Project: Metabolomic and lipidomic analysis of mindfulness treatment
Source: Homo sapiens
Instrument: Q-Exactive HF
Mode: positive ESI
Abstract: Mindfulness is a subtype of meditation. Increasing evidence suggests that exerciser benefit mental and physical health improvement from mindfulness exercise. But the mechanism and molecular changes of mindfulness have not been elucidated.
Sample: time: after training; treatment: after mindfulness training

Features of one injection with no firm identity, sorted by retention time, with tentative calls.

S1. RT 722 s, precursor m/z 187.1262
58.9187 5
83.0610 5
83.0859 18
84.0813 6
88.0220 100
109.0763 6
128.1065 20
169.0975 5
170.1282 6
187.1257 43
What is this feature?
Ion C9H19N2S+, likely [M+H]+ of C9H18N2S; structure open. This scan alone may not settle the call. (p = 0.83).
Annotated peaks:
83.0610 C4H7N2+ (loss of C5H12S)
83.0859 C6H11+ (loss of C3H8N2S)
84.0813 C5H10N+ (loss of C4H9NS)
88.0220 C3H6NS+ (loss of C6H13N)
109.0763 C6H9N2+ (loss of C3H10S)
187.1257 C9H19N2S+ (precursor)
Possible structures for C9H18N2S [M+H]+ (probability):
3-cyclohexyl-1,1-dimethylthiourea, CN(C)C(=S)NC1CCCCC1 (19%)
3-butyl-2,3,6,7-tetrahydro-1,4-thiazepin-5-amine, CCCCC1CSCCC(N)=N1 (4%)
not listed (77%)

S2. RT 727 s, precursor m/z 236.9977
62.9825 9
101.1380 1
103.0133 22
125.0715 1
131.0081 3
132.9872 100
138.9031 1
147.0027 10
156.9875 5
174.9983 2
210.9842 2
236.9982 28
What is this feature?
Reads as inorganic or metal-containing ion. (p = 0.80)

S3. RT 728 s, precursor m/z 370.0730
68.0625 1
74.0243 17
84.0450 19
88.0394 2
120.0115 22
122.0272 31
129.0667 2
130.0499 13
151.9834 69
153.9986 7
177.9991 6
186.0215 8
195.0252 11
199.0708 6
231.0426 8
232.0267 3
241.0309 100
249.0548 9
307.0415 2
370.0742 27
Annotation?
[M+H]+ of C11H19N3O7S2; best candidate, uncertain: NC(CCC(=O)NC(CSSCC(N)C(=O)O)C(=O)O)C(=O)O. (p = 0.62).
Annotated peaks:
74.0243 C2H4NO2+
84.0450 C4H6NO+
120.0115 C3H6NO2S+
122.0272 C3H8NO2S+
130.0499 C5H8NO3+
186.0215 C7H8NO3S+ (loss of C4H12N2O4S)
199.0708 C8H11N2O4+ (loss of C3H9NO3S2)
241.0309 C6H13N2O4S2+ (loss of C5H7NO3)
249.0548 C8H13N2O5S+ (loss of C3H7NO2S)
370.0742 C11H20N3O7S2+ (precursor)
Possible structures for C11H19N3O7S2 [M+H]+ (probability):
NC(CCC(=O)NC(CSSCC(N)C(=O)O)C(=O)O)C(=O)O (62%)
not listed (38%)

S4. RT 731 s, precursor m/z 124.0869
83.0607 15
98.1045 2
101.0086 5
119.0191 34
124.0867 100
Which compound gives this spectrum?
Best ion formula, uncertain: C6H10N3+. Possibly formed in the source.

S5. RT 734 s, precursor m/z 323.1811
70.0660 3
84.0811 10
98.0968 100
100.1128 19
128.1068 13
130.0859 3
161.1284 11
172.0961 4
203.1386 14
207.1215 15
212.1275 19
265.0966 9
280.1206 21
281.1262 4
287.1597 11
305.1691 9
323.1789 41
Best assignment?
Losses from the precursor: C6H10O5 to 161.1284. By mass alone: 161.1284 C7H17N2O2+, 100.1128 C6H14N+, 98.0968 C6H12N+, 84.0811 C5H10N+. Ranked ion formulas (unconfirmed): C13H27N2O7+ (58% of fragment height).

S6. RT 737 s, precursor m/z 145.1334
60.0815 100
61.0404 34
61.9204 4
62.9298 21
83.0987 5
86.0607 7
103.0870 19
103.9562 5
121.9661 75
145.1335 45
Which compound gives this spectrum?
Tentatively 1,3-Dipropan-2-ylurea, CC(C)NC(=O)NC(C)C or a related isomer (C7H16N2O, [M+H]+). Likely class: Organic carbonic acids and derivatives. (p = 0.63).
Annotated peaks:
60.0815 C3H10N+ (loss of C4H7NO)
86.0607 C4H8NO+ (loss of C3H9N)
103.0870 C4H11N2O+ (loss of C3H6)
145.1335 C7H17N2O+ (precursor)
Possible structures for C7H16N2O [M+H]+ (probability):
1,3-Dipropan-2-ylurea, CC(C)NC(=O)NC(C)C (50%)
not listed (50%)

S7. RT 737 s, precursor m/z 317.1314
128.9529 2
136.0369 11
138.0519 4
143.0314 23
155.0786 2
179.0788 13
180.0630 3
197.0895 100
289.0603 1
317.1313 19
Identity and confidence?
Ion C11H22N2NaO7+, likely [M+Na]+ of C11H22N2O7; structure open. (p = 0.88).
Annotated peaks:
136.0369 C5H7NNaO2+ (loss of C6H15NO5)
143.0314 C4H8NaO4+ (loss of C7H14N2O3)
179.0788 C7H12N2NaO2+ (loss of C4H10O5)
197.0895 C7H14N2NaO3+ (loss of C4H8O4)
317.1313 C11H22N2NaO7+ (precursor)
Possible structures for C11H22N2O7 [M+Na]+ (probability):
NC(CCCNC(C=O)C(O)C(O)C(O)CO)C(=O)O (in silico) (7%)
NCCCC(NC(C=O)C(O)C(O)C(O)CO)C(=O)O (in silico) (7%)
not listed (86%)

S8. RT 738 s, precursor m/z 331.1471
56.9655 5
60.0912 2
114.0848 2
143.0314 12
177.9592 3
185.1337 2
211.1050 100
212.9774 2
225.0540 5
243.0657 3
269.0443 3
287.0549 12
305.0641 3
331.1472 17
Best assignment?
Best ion formula, uncertain: C12H24N2NaO7+. This scan alone may not settle the call. (p = 0.70).
Annotated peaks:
143.0314 C4H8NaO4+ (loss of C8H16N2O3)
211.1050 C8H16N2NaO3+ (loss of C4H8O4)
331.1472 C12H24N2NaO7+ (precursor)

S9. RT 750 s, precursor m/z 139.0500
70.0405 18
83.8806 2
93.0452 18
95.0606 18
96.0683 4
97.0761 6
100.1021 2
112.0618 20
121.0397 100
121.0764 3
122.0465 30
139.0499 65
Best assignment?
[M+H]+ of C6H6N2O2; best candidate, uncertain: Urocanic acid, O=C(O)C=Cc1cnc[nH]1. (p = 0.65).
Annotated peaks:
93.0452 C5H5N2+ (loss of CH2O2)
95.0606 C5H7N2+ (loss of CO2)
121.0397 C6H5N2O+ (loss of H2O)
139.0499 C6H7N2O2+ (precursor)
Possible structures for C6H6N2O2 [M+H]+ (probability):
Urocanic acid, O=C(O)C=Cc1cnc[nH]1 (65%)
not listed (35%)

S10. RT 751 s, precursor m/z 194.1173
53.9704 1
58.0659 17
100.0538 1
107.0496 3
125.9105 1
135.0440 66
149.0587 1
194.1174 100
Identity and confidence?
[M]+ of C11H16NO2; best candidate, uncertain: (4-carboxyphenyl)methyl-trimethylazanium, C[N+](C)(C)Cc1ccc(C(=O)O)cc1. (p = 0.58).
Annotated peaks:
58.0659 C3H8N+ (loss of C8H8O2)
107.0496 C7H7O+ (loss of C4H9NO)
135.0440 C8H7O2+ (loss of C3H9N)
194.1174 C11H16NO2+ (precursor)
Possible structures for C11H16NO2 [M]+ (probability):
(4-carboxyphenyl)methyl-trimethylazanium, C[N+](C)(C)Cc1ccc(C(=O)O)cc1 (58%)
(3-carboxyphenyl)methyl-trimethylazanium, C[N+](C)(C)Cc1cccc(C(=O)O)c1 (6%)
not listed (36%)

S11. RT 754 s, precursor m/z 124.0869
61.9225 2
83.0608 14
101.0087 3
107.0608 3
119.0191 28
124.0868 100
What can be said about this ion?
Best ion formula, uncertain: C6H10N3+. Possibly formed in the source.

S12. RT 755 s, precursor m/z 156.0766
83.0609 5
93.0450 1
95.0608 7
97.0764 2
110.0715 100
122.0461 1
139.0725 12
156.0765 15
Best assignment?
[M+H]+ of C6H9N3O2, probably histidine, NC(Cc1c[nH]cn1)C(=O)O. Likely class: Carboxylic acids and derivatives. (p = 0.89).
Annotated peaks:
83.0609 C4H7N2+ (*Cc1c[nH]cn1)
95.0608 C5H7N2+ (loss of CH3NO2)
110.0715 C5H8N3+ histidine immonium
156.0765 C6H10N3O2+ (precursor)
Possible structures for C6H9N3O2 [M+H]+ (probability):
histidine, NC(Cc1c[nH]cn1)C(=O)O (89%)
not listed (11%)

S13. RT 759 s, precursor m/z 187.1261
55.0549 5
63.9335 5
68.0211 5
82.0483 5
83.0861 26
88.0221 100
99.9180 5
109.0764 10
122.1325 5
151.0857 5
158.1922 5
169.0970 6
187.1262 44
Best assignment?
Tentatively 3-cyclohexyl-1,1-dimethylthiourea, CN(C)C(=S)NC1CCCCC1 or a related isomer (C9H18N2S, [M+H]+). (p = 0.52).
Annotated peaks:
55.0549 C4H7+ (loss of C5H12N2S)
83.0861 C6H11+ (loss of C3H8N2S)
88.0221 C3H6NS+ (loss of C6H13N)
109.0764 C6H9N2+ (loss of C3H10S)
187.1262 C9H19N2S+ (precursor)
Possible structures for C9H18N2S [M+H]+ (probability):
3-cyclohexyl-1,1-dimethylthiourea, CN(C)C(=S)NC1CCCCC1 (44%)
not listed (56%)

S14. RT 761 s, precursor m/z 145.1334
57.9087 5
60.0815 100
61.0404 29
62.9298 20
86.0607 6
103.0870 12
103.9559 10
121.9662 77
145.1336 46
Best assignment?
Tentatively 1,3-Dipropan-2-ylurea, CC(C)NC(=O)NC(C)C or a related isomer (C7H16N2O, [M+H]+). Likely class: Organic carbonic acids and derivatives. (p = 0.63).
Annotated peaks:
60.0815 C3H10N+ (loss of C4H7NO)
86.0607 C4H8NO+ (loss of C3H9N)
103.0870 C4H11N2O+ (loss of C3H6)
145.1336 C7H17N2O+ (precursor)
Possible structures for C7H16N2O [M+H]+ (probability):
1,3-Dipropan-2-ylurea, CC(C)NC(=O)NC(C)C (50%)
not listed (50%)

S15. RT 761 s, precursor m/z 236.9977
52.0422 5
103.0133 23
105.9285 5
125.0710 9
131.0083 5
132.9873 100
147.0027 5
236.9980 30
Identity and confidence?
Reads as inorganic or metal-containing ion. This scan alone may not settle the call. (p = 0.78)
